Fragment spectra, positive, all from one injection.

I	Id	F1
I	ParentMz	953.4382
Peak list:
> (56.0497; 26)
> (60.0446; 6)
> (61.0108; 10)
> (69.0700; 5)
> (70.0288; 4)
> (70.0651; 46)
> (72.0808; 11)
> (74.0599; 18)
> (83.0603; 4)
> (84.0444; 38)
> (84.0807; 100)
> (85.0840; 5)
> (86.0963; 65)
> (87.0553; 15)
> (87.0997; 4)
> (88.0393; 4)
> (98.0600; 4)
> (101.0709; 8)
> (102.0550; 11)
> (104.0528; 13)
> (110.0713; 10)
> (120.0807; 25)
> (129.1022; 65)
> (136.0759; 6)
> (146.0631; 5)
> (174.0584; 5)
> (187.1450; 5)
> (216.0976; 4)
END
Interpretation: Low-mass fragments fit 129.1022 C6H13N2O+, 86.0963 C5H12N+, 84.0807 C5H10N+, 84.0444 C4H6NO+, 70.0651 C4H8N+. Possible markers: 86.0963 (leucine or isoleucine immonium), 84.0807 (lysine or pipecolate immonium), 84.0444 (glutamate or glutamine fragment). Formula: undetermined. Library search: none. tR 4.7 min.

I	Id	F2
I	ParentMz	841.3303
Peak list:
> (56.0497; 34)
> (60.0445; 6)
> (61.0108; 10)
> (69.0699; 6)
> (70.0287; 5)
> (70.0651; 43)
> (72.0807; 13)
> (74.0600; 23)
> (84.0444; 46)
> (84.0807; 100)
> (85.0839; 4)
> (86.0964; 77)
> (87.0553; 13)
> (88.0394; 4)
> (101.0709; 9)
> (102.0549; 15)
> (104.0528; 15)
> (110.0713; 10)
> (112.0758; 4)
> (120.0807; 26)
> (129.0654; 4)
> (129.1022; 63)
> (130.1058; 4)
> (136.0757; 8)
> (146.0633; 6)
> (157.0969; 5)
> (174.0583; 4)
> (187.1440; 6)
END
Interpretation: Low-mass fragments fit 129.1022 C6H13N2O+, 86.0964 C5H12N+, 84.0807 C5H10N+, 84.0444 C4H6NO+, 70.0651 C4H8N+. Possible markers: 86.0964 (leucine or isoleucine immonium), 84.0807 (lysine or pipecolate immonium), 84.0444 (glutamate or glutamine fragment). Formula: undetermined. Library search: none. tR 4.7 min.

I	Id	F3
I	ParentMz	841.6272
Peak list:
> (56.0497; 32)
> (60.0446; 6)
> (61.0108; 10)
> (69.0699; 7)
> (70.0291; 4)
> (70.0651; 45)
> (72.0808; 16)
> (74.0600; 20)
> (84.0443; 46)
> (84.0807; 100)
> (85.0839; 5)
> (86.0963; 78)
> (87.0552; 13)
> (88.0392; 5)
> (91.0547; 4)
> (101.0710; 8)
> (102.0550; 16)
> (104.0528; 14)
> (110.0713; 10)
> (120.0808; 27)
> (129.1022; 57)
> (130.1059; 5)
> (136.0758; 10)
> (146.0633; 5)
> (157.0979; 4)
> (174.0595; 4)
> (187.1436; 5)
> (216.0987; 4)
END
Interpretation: Low-mass fragments fit 129.1022 C6H13N2O+, 86.0963 C5H12N+, 84.0807 C5H10N+, 84.0443 C4H6NO+, 70.0651 C4H8N+. Possible markers: 86.0963 (leucine or isoleucine immonium), 84.0807 (lysine or pipecolate immonium), 84.0443 (glutamate or glutamine fragment). Formula: undetermined. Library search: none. tR 4.7 min.

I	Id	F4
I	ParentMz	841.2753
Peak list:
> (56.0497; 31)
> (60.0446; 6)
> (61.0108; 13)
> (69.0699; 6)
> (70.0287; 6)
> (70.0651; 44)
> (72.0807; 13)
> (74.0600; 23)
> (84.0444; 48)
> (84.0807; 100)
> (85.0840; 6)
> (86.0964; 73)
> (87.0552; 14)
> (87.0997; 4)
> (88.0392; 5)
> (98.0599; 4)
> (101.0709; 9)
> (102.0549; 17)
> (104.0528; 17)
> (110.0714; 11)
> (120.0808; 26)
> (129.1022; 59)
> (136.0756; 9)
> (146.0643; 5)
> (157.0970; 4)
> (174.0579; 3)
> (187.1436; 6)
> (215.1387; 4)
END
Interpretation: Low-mass fragments fit 129.1022 C6H13N2O+, 86.0964 C5H12N+, 84.0807 C5H10N+, 84.0444 C4H6NO+, 70.0651 C4H8N+. Possible markers: 86.0964 (leucine or isoleucine immonium), 84.0807 (lysine or pipecolate immonium), 84.0444 (glutamate or glutamine fragment). Formula: undetermined. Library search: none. tR 4.7 min.

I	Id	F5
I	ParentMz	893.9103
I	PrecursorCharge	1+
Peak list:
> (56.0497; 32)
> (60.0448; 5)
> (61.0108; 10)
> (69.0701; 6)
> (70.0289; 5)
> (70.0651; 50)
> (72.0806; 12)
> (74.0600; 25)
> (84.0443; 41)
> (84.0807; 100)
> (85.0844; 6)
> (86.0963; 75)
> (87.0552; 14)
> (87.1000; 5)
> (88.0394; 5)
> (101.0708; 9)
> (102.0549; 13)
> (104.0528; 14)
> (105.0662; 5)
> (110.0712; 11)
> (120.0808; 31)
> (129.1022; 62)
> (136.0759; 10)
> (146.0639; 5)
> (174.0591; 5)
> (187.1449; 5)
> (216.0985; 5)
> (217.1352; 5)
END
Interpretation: Low-mass fragments fit 129.1022 C6H13N2O+, 86.0963 C5H12N+, 84.0807 C5H10N+, 84.0443 C4H6NO+, 70.0651 C4H8N+. Possible markers: 86.0963 (leucine or isoleucine immonium), 84.0807 (lysine or pipecolate immonium), 84.0443 (glutamate or glutamine fragment). Formula: undetermined. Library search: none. tR 4.7 min.

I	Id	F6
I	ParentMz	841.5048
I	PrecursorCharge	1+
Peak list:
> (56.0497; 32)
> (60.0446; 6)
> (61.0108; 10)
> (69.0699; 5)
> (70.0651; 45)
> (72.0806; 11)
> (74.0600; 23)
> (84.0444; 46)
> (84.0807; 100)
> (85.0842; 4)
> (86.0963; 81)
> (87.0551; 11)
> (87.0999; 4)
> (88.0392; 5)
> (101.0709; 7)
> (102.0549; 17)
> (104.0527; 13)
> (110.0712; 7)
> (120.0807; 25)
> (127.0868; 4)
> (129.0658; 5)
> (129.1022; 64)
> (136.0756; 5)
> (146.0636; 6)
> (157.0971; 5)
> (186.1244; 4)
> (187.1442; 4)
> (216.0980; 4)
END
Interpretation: Ion formula probably C43H73N2O14+. This ion alone may not settle the call. tR 4.7 min.

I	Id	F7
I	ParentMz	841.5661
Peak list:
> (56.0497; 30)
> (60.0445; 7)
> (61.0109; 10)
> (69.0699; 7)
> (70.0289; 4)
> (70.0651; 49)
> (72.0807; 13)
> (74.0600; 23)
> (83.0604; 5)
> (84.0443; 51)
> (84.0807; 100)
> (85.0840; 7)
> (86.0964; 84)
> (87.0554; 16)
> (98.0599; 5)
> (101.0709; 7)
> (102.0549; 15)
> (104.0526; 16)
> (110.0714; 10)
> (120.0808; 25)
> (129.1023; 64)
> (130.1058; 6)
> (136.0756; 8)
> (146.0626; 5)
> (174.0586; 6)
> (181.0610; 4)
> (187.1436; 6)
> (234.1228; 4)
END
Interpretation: Low-mass fragments fit 129.1023 C6H13N2O+, 86.0964 C5H12N+, 84.0807 C5H10N+, 84.0443 C4H6NO+, 70.0651 C4H8N+. Possible markers: 86.0964 (leucine or isoleucine immonium), 84.0807 (lysine or pipecolate immonium), 84.0443 (glutamate or glutamine fragment). Formula: undetermined. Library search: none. tR 4.7 min.

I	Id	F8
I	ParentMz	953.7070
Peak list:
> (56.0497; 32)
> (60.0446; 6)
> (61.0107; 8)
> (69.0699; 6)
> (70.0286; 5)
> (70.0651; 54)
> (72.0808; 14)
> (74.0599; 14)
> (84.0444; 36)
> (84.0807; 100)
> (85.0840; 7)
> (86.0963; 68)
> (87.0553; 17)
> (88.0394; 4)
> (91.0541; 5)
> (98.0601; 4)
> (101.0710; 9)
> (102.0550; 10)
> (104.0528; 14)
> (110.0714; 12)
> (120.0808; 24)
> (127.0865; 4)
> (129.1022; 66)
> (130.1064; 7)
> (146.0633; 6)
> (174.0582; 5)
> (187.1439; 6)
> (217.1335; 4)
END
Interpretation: Low-mass fragments fit 129.1022 C6H13N2O+, 86.0963 C5H12N+, 84.0807 C5H10N+, 84.0444 C4H6NO+, 70.0651 C4H8N+. Possible markers: 86.0963 (leucine or isoleucine immonium), 84.0807 (lysine or pipecolate immonium), 84.0444 (glutamate or glutamine fragment). Formula: undetermined. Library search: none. tR 4.8 min.

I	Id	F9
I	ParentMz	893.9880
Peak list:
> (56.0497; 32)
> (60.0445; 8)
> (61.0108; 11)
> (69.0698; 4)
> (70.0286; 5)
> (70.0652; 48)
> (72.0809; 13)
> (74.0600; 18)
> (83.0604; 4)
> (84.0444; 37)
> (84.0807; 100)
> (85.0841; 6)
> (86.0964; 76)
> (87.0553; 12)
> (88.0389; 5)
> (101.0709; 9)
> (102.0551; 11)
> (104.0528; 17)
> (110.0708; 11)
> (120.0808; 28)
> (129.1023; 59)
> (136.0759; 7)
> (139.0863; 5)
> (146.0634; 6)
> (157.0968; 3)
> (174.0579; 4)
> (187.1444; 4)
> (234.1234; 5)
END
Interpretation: Low-mass fragments fit 129.1023 C6H13N2O+, 86.0964 C5H12N+, 84.0807 C5H10N+, 84.0444 C4H6NO+, 70.0652 C4H8N+. Possible markers: 86.0964 (leucine or isoleucine immonium), 84.0807 (lysine or pipecolate immonium), 84.0444 (glutamate or glutamine fragment). Formula: undetermined. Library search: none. tR 4.8 min.

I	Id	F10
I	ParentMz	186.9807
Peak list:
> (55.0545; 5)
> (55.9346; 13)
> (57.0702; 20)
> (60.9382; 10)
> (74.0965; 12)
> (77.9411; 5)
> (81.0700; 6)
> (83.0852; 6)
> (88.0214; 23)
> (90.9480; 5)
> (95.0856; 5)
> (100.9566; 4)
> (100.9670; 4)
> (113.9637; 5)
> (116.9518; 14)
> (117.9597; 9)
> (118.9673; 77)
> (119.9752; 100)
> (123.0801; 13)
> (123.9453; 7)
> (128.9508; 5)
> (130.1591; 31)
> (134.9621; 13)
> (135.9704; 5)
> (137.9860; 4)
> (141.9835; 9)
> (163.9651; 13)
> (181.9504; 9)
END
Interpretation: Reads as inorganic or metal-containing ion. tR 4.8 min.

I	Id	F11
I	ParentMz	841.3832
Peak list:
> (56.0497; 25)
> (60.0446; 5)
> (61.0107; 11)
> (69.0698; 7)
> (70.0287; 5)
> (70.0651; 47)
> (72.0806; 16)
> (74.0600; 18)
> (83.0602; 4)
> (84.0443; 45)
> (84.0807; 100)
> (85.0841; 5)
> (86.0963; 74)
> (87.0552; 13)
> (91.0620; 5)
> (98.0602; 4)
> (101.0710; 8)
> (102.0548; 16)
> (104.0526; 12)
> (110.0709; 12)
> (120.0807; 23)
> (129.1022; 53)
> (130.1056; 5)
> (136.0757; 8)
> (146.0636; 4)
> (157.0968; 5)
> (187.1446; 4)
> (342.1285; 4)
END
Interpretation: Low-mass fragments fit 129.1022 C6H13N2O+, 86.0963 C5H12N+, 84.0807 C5H10N+, 84.0443 C4H6NO+, 70.0651 C4H8N+. Possible markers: 86.0963 (leucine or isoleucine immonium), 84.0807 (lysine or pipecolate immonium), 84.0443 (glutamate or glutamine fragment). Formula: undetermined. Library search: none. tR 4.8 min.

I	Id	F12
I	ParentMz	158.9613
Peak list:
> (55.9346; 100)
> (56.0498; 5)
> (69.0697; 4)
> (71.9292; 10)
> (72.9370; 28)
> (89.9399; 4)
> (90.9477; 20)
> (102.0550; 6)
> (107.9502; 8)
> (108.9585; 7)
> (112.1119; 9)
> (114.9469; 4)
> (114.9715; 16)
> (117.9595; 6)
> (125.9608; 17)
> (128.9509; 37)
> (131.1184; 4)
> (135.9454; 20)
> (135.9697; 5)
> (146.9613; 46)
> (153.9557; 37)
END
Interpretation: Reads as inorganic or metal-containing ion. tR 4.9 min.

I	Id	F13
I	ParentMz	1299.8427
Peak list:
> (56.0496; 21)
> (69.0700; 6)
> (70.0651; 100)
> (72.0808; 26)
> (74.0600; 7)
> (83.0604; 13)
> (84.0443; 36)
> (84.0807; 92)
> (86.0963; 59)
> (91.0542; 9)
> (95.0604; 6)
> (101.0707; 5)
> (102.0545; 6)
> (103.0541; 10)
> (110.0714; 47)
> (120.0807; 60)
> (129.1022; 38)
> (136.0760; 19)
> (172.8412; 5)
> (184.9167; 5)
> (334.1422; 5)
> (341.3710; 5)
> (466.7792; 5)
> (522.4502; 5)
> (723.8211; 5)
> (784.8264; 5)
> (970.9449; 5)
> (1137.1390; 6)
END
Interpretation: Low-mass fragments fit 120.0807 C8H10N+, 110.0714 C5H8N3+, 86.0963 C5H12N+, 84.0807 C5H10N+, 70.0651 C4H8N+. Possible markers: 120.0807 (phenylalanine immonium), 110.0714 (histidine immonium), 86.0963 (leucine or isoleucine immonium). Formula: undetermined. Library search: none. tR 4.9 min.

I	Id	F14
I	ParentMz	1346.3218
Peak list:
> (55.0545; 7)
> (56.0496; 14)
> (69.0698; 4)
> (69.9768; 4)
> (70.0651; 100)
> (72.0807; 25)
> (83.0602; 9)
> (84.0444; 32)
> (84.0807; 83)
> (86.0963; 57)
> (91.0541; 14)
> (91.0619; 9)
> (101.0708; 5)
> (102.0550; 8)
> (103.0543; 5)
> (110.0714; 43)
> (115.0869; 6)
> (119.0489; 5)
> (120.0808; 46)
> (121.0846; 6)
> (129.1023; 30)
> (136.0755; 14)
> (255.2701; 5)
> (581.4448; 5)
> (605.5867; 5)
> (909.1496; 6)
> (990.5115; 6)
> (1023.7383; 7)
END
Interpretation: Low-mass fragments fit 120.0808 C8H10N+, 110.0714 C5H8N3+, 86.0963 C5H12N+, 84.0807 C5H10N+, 70.0651 C4H8N+. Possible markers: 120.0808 (phenylalanine immonium), 110.0714 (histidine immonium), 86.0963 (leucine or isoleucine immonium). Formula: undetermined. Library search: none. tR 4.9 min.

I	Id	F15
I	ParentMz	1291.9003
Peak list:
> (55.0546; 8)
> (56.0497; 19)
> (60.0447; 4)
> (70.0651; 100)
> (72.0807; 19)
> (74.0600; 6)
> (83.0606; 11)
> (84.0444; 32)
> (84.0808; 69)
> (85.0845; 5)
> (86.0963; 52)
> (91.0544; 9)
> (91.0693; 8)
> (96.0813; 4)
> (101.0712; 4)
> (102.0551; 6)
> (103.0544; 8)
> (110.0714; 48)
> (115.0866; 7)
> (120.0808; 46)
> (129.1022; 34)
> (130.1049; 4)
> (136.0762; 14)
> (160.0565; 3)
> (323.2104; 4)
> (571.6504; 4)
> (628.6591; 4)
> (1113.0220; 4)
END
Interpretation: Low-mass fragments fit 120.0808 C8H10N+, 110.0714 C5H8N3+, 86.0963 C5H12N+, 84.0808 C5H10N+, 70.0651 C4H8N+. Possible markers: 120.0808 (phenylalanine immonium), 110.0714 (histidine immonium), 86.0963 (leucine or isoleucine immonium). Formula: undetermined. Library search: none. tR 4.9 min.

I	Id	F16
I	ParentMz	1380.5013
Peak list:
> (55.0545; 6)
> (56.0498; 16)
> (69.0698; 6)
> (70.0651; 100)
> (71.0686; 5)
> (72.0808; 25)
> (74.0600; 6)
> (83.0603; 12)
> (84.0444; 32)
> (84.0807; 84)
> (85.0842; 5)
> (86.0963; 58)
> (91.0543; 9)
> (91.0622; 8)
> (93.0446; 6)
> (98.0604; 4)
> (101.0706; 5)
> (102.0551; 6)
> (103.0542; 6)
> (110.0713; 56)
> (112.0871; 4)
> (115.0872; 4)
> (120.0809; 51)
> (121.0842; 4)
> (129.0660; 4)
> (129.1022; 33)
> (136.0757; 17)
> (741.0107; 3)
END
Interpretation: Low-mass fragments fit 120.0809 C8H10N+, 110.0713 C5H8N3+, 86.0963 C5H12N+, 84.0807 C5H10N+, 70.0651 C4H8N+. Possible markers: 120.0809 (phenylalanine immonium), 110.0713 (histidine immonium), 86.0963 (leucine or isoleucine immonium). Formula: undetermined. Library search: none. tR 4.9 min.

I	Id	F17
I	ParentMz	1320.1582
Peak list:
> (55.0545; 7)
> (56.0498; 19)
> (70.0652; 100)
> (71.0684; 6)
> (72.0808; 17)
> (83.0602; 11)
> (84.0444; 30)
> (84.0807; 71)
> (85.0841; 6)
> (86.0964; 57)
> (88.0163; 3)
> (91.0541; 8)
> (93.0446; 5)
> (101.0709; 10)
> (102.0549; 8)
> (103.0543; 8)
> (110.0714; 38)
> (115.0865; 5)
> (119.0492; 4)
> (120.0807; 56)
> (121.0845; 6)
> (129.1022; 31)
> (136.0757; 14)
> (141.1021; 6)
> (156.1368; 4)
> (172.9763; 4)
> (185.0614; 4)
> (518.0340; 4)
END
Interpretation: Low-mass fragments fit 120.0807 C8H10N+, 110.0714 C5H8N3+, 86.0964 C5H12N+, 84.0807 C5H10N+, 70.0652 C4H8N+. Possible markers: 120.0807 (phenylalanine immonium), 110.0714 (histidine immonium), 86.0964 (leucine or isoleucine immonium). Formula: undetermined. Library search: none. tR 4.9 min.

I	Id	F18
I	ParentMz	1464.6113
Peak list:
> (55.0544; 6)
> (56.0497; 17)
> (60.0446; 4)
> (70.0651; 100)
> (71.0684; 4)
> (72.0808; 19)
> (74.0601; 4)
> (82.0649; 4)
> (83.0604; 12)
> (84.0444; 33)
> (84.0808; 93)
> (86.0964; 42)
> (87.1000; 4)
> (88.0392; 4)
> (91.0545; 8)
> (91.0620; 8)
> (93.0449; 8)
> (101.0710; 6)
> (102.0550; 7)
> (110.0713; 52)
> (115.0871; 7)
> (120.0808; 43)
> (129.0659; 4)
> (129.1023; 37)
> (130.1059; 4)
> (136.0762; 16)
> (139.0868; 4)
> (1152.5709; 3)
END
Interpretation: Low-mass fragments fit 120.0808 C8H10N+, 110.0713 C5H8N3+, 86.0964 C5H12N+, 84.0808 C5H10N+, 70.0651 C4H8N+. Possible markers: 120.0808 (phenylalanine immonium), 110.0713 (histidine immonium), 86.0964 (leucine or isoleucine immonium). Formula: undetermined. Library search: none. tR 4.9 min.

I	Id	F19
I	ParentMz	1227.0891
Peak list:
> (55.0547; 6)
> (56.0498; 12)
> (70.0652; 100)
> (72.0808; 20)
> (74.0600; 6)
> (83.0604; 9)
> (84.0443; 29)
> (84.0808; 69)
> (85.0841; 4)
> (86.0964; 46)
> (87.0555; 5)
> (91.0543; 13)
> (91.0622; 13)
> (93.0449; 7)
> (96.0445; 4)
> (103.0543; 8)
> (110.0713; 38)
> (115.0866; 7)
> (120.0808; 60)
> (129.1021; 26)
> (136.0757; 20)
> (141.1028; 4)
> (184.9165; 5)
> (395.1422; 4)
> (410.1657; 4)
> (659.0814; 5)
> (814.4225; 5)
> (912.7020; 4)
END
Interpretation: Low-mass fragments fit 120.0808 C8H10N+, 110.0713 C5H8N3+, 86.0964 C5H12N+, 84.0808 C5H10N+, 70.0652 C4H8N+. Possible markers: 120.0808 (phenylalanine immonium), 110.0713 (histidine immonium), 86.0964 (leucine or isoleucine immonium). Formula: undetermined. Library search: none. tR 4.9 min.

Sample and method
Organism: Mus musculus
Instrument: Q Exactive
Preparation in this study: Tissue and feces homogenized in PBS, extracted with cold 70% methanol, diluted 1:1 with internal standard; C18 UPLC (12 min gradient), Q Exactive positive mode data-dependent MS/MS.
Sample: material: gallbladder; extract: 70% methanol
Title: BAAT knockout mouse metabolome
